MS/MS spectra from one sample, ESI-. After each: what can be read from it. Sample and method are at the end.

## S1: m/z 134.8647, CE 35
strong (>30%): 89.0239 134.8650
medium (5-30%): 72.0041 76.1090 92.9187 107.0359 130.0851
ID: Unassigned. RT 0.4 min.

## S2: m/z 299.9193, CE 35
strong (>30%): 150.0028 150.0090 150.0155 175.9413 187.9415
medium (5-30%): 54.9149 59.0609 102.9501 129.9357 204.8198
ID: Likely inorganic or metal-containing ion. RT 0.5 min.

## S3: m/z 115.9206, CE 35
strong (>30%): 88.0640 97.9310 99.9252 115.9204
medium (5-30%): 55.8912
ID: Likely inorganic or metal-containing ion. RT 0.5 min.

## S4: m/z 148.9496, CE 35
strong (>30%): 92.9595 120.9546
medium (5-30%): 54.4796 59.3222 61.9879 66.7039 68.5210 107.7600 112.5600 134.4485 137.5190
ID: Likely inorganic or metal-containing ion. A better scan would help confirm this. RT 0.5 min.

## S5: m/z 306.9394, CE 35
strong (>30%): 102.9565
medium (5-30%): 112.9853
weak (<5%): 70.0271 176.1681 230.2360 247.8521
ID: Likely inorganic or metal-containing ion. RT 0.6 min.

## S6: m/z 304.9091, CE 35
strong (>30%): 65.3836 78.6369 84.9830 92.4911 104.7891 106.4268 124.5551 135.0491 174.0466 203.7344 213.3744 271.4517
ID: Likely inorganic or metal-containing ion. A better scan would help confirm this. RT 0.6 min.

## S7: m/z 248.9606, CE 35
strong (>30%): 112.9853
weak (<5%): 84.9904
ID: Likely inorganic or metal-containing ion. A better scan would help confirm this. RT 0.6 min.

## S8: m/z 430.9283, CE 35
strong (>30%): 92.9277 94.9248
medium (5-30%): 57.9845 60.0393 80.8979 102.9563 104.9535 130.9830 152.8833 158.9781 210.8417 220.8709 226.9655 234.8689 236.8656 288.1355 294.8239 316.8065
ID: Likely inorganic or metal-containing ion. RT 0.6 min.

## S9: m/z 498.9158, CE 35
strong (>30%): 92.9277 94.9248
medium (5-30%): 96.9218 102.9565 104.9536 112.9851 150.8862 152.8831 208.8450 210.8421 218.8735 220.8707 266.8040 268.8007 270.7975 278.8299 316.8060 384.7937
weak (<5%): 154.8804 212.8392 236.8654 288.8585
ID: Likely inorganic or metal-containing ion. RT 0.6 min.

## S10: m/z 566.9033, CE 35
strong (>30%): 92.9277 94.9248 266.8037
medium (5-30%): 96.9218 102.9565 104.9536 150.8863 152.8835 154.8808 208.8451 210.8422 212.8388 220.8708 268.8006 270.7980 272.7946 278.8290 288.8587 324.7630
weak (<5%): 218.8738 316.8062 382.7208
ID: Likely inorganic or metal-containing ion. RT 0.6 min.

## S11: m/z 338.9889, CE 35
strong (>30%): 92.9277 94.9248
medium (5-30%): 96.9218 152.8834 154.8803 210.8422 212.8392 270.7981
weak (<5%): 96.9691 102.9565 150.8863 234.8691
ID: Likely formula C6H14O12P2 ([M-H]-, ion C6H13O12P2-). Much of the strong signal is not assigned to this ion. RT 0.6 min.

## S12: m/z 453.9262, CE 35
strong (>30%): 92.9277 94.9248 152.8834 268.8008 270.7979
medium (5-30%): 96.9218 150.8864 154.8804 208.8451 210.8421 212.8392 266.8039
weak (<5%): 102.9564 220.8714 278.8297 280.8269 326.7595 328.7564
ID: Likely inorganic or metal-containing ion. RT 0.6 min.

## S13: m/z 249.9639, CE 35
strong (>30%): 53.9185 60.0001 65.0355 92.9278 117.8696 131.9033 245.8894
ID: Likely inorganic or metal-containing ion. RT 0.6 min.

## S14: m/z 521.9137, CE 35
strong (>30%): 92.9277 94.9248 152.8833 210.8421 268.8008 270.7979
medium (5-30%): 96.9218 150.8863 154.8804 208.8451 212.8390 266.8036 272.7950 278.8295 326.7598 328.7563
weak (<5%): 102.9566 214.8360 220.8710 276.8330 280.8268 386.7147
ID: Likely inorganic or metal-containing ion. RT 0.6 min.

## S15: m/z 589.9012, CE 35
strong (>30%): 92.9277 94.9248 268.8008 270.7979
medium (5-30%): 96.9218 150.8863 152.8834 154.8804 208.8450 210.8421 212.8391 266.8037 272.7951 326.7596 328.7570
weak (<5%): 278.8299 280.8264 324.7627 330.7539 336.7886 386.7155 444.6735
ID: Likely inorganic or metal-containing ion. RT 0.6 min.

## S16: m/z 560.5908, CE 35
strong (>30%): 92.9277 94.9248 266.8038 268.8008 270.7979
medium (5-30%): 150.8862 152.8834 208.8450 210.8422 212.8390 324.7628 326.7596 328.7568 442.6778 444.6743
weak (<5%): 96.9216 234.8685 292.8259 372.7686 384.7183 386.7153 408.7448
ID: Likely inorganic or metal-containing ion. RT 0.7 min.

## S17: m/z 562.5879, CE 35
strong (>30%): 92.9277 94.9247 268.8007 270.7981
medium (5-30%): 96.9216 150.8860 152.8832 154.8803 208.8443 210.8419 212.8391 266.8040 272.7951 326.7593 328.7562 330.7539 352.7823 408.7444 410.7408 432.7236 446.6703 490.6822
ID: Likely inorganic or metal-containing ion. RT 0.7 min.

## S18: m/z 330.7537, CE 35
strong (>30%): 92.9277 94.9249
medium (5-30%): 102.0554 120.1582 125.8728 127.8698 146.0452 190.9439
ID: Likely inorganic or metal-containing ion. The spectrum may be mixed. RT 0.7 min.

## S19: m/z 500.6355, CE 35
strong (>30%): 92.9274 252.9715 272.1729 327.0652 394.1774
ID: Likely inorganic or metal-containing ion. A better scan would help confirm this. RT 0.7 min.

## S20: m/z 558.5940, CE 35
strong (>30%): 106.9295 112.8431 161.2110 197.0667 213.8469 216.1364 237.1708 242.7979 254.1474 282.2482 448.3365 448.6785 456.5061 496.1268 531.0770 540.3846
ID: Likely inorganic or metal-containing ion. A better scan would help confirm this. RT 0.7 min.

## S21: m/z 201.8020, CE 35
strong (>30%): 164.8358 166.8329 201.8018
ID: Likely inorganic or metal-containing ion. A better scan would help confirm this. RT 0.7 min.

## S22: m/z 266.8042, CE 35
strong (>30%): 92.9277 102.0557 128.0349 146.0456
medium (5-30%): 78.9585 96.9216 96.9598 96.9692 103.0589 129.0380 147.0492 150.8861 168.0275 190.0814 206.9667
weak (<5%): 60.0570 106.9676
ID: Reads as salt cluster ion (Cl5Na4-). A better scan would help confirm this. RT 0.8 min.

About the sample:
Organism: Vibrio cholerae
MS platform: Thermo Fusion Orbitrap
Study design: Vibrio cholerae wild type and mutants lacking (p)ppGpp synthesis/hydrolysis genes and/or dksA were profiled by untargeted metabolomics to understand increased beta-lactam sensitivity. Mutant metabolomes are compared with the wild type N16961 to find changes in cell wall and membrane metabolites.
Strain: N16961 background
Material: bacterial cells
Method: rp neg
Sample: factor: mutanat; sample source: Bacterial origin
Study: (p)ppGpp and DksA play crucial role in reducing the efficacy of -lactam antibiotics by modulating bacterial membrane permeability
